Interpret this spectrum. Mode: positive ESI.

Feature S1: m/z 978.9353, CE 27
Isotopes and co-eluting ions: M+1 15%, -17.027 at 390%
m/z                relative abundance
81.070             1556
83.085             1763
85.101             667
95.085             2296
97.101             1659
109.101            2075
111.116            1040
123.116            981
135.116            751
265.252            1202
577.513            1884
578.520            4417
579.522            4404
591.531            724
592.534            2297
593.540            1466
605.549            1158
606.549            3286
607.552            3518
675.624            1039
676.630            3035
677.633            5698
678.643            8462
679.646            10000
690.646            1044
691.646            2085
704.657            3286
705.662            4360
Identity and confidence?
The ion is C62H122NO6+. Class: Glycerolipids. What was isolated is the M+2 isotope of that ion. Estimated probability 0.92. RT 16.5 min.

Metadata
Organism or sample type: Helicoverpa armigera
Instrument: Thermo Fusion Tribrid Orbitrap
Study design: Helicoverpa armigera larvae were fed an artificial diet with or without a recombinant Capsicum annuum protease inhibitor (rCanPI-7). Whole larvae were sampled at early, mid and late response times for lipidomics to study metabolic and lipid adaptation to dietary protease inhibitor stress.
Medium: artificial diet
Material: whole larvae
Treatment: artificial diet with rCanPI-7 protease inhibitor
Time: mid response (12-24 h)
Method: positive mode
Study: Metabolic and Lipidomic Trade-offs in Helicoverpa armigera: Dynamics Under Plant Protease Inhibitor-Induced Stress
